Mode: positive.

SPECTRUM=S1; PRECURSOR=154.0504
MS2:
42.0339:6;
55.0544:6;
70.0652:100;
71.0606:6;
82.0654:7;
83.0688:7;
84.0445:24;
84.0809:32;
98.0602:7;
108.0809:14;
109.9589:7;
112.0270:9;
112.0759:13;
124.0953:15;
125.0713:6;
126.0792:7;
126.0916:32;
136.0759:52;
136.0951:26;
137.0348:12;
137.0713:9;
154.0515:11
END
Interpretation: Best ion formula, uncertain: C7H8NO3+. CE 40.

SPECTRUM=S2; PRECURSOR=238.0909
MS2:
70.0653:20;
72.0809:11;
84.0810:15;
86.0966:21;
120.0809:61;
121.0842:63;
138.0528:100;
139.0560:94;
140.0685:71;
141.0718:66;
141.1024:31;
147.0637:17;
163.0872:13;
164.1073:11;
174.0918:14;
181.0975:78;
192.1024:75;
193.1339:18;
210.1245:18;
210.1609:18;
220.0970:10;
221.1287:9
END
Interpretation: Low-mass fragments fit 164.1073 C10H14NO+, 120.0809 C8H10N+, 86.0966 C5H12N+, 84.0810 C5H10N+, 72.0809 C4H10N+, 70.0653 C4H8N+. CE 30.

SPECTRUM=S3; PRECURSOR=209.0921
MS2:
57.0700:11 (C4H9+);
70.0652:100 (C4H8N+);
84.0445:28 (C4H6NO+);
84.0809:11 (C5H10N+);
86.0965:4;
94.0652:10 (C6H8N+);
110.0714:13;
113.0712:4 (C5H9N2O+);
123.0919:6 (C7H11N2+);
125.0711:22 (C6H9N2O+);
136.0871:8;
146.0603:5 (C9H8NO+);
153.1025:53 (C8H13N2O+);
153.1389:11;
164.0821:5;
166.0617:7;
179.1547:9;
181.0976:96 (C9H13N2O2+);
181.1085:13;
181.1338:20;
192.0772:5;
209.0924:37 (precursor)
END
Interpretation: Tentatively Kynurenine, Nc1ccccc1C(=O)CC(N)C(=O)O (C10H12N2O3, [M+H]+). CE 30.
Ranked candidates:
  0.61 Kynurenine, Nc1ccccc1C(=O)CC(N)C(=O)O as [M+H]+
  0.05 Cyclo(Pro-Glu), O=C(O)CCC1NC(=O)C2CCCN2C1=O as [M+H-H2O]+
  0.34 something else

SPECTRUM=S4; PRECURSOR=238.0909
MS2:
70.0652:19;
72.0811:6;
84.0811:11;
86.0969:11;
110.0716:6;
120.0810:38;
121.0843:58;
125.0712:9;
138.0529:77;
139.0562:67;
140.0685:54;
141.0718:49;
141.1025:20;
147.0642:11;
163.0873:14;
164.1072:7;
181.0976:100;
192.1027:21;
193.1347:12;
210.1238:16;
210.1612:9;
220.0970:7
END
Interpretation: Low-mass fragments fit 164.1072 C10H14NO+, 120.0810 C8H10N+, 110.0716 C5H8N3+, 86.0969 C5H12N+, 84.0811 C5H10N+, 72.0811 C4H10N+, 70.0652 C4H8N+. CE 30.

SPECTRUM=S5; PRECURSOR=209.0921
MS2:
57.0700:14 (C4H9+);
70.0652:100 (C4H8N+);
84.0445:27 (C4H6NO+);
84.0808:11 (C5H10N+);
94.0652:11 (C6H8N+);
110.0715:15;
123.0919:7 (C7H11N2+);
125.0711:27 (C6H9N2O+);
136.0761:7 (C8H10NO+);
136.0870:9;
146.0603:7 (C9H8NO+);
153.1025:53 (C8H13N2O+);
153.1388:8;
166.0612:7;
179.1547:8;
181.0977:86 (C9H13N2O2+);
181.1085:15;
181.1337:15;
191.1179:5;
192.0659:4 (C10H10NO3+);
192.0771:5;
209.0923:33 (precursor)
END
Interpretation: Tentatively Kynurenine, Nc1ccccc1C(=O)CC(N)C(=O)O (C10H12N2O3, [M+H]+). CE 30.
Ranked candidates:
  0.61 Kynurenine, Nc1ccccc1C(=O)CC(N)C(=O)O as [M+H]+
  0.05 Cyclo(Pro-Glu), O=C(O)CCC1NC(=O)C2CCCN2C1=O as [M+H-H2O]+
  0.34 something else

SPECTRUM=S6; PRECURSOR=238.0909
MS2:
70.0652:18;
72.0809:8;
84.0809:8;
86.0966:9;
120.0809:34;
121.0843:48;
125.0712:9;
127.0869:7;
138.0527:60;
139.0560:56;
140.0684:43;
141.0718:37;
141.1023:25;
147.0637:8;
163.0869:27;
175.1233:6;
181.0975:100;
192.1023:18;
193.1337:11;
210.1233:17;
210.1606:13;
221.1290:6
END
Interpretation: Low-mass fragments fit 120.0809 C8H10N+, 86.0966 C5H12N+, 84.0809 C5H10N+, 72.0809 C4H10N+, 70.0652 C4H8N+. CE 30.

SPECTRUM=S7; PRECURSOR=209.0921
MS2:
57.0699:12 (C4H9+);
70.0652:100 (C4H8N+);
84.0445:29 (C4H6NO+);
84.0809:11 (C5H10N+);
86.0965:5;
94.0653:8 (C6H8N+);
110.0714:13;
123.0919:8 (C7H11N2+);
125.0711:22 (C6H9N2O+);
135.0918:5 (C8H11N2+);
136.0871:8;
146.0603:5 (C9H8NO+);
153.1025:50 (C8H13N2O+);
153.1388:12;
166.0616:7;
179.1545:6;
181.0976:96 (C9H13N2O2+);
181.1085:13;
181.1338:18;
191.1181:5;
192.0771:5;
209.0924:38 (precursor)
END
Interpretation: Tentatively Kynurenine, Nc1ccccc1C(=O)CC(N)C(=O)O (C10H12N2O3, [M+H]+). CE 30.
Ranked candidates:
  0.61 Kynurenine, Nc1ccccc1C(=O)CC(N)C(=O)O as [M+H]+
  0.05 Cyclo(Pro-Glu), O=C(O)CCC1NC(=O)C2CCCN2C1=O as [M+H-H2O]+
  0.34 something else

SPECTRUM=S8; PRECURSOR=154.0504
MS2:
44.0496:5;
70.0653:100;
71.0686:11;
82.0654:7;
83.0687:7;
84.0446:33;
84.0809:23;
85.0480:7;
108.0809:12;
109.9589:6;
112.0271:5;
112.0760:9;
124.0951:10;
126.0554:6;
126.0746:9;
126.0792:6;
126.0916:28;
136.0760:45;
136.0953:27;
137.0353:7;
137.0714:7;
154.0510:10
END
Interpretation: Best ion formula, uncertain: C7H8NO3+. CE 40.

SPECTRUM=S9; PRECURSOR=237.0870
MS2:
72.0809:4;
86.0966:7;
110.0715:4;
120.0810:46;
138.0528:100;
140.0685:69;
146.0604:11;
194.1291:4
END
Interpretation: Composition C11H13N2O4+; not identified further. A better scan would help confirm this. Some main peaks are unassigned, so the spectrum may be mixed. CE 30.

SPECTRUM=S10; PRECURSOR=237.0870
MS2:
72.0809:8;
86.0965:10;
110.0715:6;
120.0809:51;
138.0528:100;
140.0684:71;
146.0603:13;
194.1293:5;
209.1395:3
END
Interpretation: Composition C11H13N2O4+; not identified further. A better scan would help confirm this. CE 30.

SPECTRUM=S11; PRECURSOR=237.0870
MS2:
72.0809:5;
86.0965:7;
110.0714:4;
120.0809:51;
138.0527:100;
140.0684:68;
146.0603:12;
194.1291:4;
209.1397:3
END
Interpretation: Composition C11H13N2O4+; not identified further. A better scan would help confirm this. CE 30.

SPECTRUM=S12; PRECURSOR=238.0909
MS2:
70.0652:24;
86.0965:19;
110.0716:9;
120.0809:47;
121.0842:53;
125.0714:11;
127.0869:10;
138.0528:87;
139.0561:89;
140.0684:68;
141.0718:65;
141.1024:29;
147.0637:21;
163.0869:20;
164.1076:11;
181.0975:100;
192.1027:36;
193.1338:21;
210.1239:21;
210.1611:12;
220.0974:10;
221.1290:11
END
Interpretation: Low-mass fragments fit 164.1076 C10H14NO+, 120.0809 C8H10N+, 110.0716 C5H8N3+, 86.0965 C5H12N+, 70.0652 C4H8N+. CE 30.

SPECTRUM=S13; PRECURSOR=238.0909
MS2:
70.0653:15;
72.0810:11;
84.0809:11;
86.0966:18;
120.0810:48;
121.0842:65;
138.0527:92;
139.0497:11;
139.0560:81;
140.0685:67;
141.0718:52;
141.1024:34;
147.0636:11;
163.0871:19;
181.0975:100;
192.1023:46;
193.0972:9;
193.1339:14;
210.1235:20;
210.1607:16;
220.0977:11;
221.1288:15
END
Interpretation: Low-mass fragments fit 120.0810 C8H10N+, 86.0966 C5H12N+, 84.0809 C5H10N+, 72.0810 C4H10N+, 70.0653 C4H8N+. CE 30.

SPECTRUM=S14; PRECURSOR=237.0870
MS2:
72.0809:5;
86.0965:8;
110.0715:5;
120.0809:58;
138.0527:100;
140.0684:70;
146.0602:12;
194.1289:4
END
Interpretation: Composition C11H13N2O4+; not identified further. A better scan would help confirm this. CE 30.

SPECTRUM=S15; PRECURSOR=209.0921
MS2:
57.0700:12 (C4H9+);
70.0652:100 (C4H8N+);
84.0445:27 (C4H6NO+);
84.0809:11 (C5H10N+);
86.0966:5;
94.0652:10 (C6H8N+);
110.0714:14;
123.0919:7 (C7H11N2+);
125.0711:26 (C6H9N2O+);
135.0920:6 (C8H11N2+);
136.0763:5 (C8H10NO+);
136.0871:8;
153.1025:52 (C8H13N2O+);
153.1389:11;
166.0613:6;
179.1549:8;
181.0977:91 (C9H13N2O2+);
181.1085:14;
181.1338:20;
191.1182:5;
192.0772:5;
209.0924:36 (precursor)
END
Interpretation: Tentatively Kynurenine, Nc1ccccc1C(=O)CC(N)C(=O)O (C10H12N2O3, [M+H]+). CE 30.
Ranked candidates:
  0.61 Kynurenine, Nc1ccccc1C(=O)CC(N)C(=O)O as [M+H]+
  0.05 Cyclo(Pro-Glu), O=C(O)CCC1NC(=O)C2CCCN2C1=O as [M+H-H2O]+
  0.34 something else

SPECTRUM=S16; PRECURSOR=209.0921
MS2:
57.0700:14 (C4H9+);
70.0653:100 (C4H8N+);
84.0446:31 (C4H6NO+);
84.0810:9 (C5H10N+);
94.0653:10 (C6H8N+);
110.0715:12;
123.0920:9 (C7H11N2+);
125.0711:23 (C6H9N2O+);
136.0762:5 (C8H10NO+);
136.0872:9;
146.0606:6 (C9H8NO+);
153.1026:54 (C8H13N2O+);
153.1389:10;
164.0822:5;
166.0616:6;
179.1547:9;
181.0977:90 (C9H13N2O2+);
181.1086:14;
181.1339:19;
192.0660:5 (C10H10NO3+);
192.0773:5;
209.0924:40 (precursor)
END
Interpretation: Tentatively Kynurenine, Nc1ccccc1C(=O)CC(N)C(=O)O (C10H12N2O3, [M+H]+). CE 30.
Ranked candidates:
  0.61 Kynurenine, Nc1ccccc1C(=O)CC(N)C(=O)O as [M+H]+
  0.05 Cyclo(Pro-Glu), O=C(O)CCC1NC(=O)C2CCCN2C1=O as [M+H-H2O]+
  0.34 something else

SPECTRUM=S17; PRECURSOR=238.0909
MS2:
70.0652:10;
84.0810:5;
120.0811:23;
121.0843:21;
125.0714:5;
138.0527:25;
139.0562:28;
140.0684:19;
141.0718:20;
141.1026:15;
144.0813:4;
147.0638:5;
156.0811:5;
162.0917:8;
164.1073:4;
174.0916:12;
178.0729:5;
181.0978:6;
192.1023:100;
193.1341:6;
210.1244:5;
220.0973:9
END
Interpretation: Low-mass fragments fit 120.0811 C8H10N+, 84.0810 C5H10N+, 70.0652 C4H8N+. CE 30.

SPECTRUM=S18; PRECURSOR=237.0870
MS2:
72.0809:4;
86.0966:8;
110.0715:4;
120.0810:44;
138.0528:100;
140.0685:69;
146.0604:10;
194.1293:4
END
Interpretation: Composition C11H13N2O4+; not identified further. A better scan would help confirm this. Some main peaks are unassigned, so the spectrum may be mixed. CE 30.

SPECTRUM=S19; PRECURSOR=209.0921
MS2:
57.0700:14 (C4H9+);
70.0653:100 (C4H8N+);
84.0445:26 (C4H6NO+);
84.0809:10 (C5H10N+);
94.0653:10 (C6H8N+);
110.0714:11;
123.0919:7 (C7H11N2+);
125.0711:25 (C6H9N2O+);
135.0919:4 (C8H11N2+);
136.0763:5 (C8H10NO+);
136.0871:8;
146.0605:5 (C9H8NO+);
153.1025:46 (C8H13N2O+);
153.1389:11;
166.0614:7;
179.1545:8;
181.0977:90 (C9H13N2O2+);
181.1086:14;
181.1338:17;
191.1182:4;
192.0658:4 (C10H10NO3+);
209.0924:35 (precursor)
END
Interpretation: Tentatively Kynurenine, Nc1ccccc1C(=O)CC(N)C(=O)O (C10H12N2O3, [M+H]+). CE 30.
Ranked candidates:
  0.61 Kynurenine, Nc1ccccc1C(=O)CC(N)C(=O)O as [M+H]+
  0.05 Cyclo(Pro-Glu), O=C(O)CCC1NC(=O)C2CCCN2C1=O as [M+H-H2O]+
  0.34 something else

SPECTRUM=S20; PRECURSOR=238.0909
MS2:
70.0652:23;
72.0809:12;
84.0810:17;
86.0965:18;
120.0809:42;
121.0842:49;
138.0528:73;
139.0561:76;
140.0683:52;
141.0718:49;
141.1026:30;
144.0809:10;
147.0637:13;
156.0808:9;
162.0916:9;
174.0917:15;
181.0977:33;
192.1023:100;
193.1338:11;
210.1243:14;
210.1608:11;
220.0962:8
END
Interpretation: Low-mass fragments fit 144.0809 C10H10N+, 120.0809 C8H10N+, 86.0965 C5H12N+, 84.0810 C5H10N+, 72.0809 C4H10N+, 70.0652 C4H8N+. CE 30.

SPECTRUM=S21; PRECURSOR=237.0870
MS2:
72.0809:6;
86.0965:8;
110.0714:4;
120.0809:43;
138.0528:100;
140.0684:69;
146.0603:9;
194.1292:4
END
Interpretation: Composition C11H13N2O4+; not identified further. A better scan would help confirm this. Some main peaks are unassigned, so the spectrum may be mixed. CE 30.

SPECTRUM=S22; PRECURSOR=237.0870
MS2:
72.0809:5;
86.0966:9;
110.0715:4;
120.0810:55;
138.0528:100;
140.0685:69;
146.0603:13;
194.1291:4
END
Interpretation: Composition C11H13N2O4+; not identified further. A better scan would help confirm this. CE 30.

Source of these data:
Source: Bacteroides uniformis
Acquired on: Thermo Orbitrap Exploris 480
Medium: tryptic soy broth
Material: culture supernatant
Strain: strain E1
Sample metadata: chromatography: Reversed phase; CORTECS UPLC T3 (50 x 2.1mm, 1.6um); condition: Control; sample source: Human gut bacteria
Study: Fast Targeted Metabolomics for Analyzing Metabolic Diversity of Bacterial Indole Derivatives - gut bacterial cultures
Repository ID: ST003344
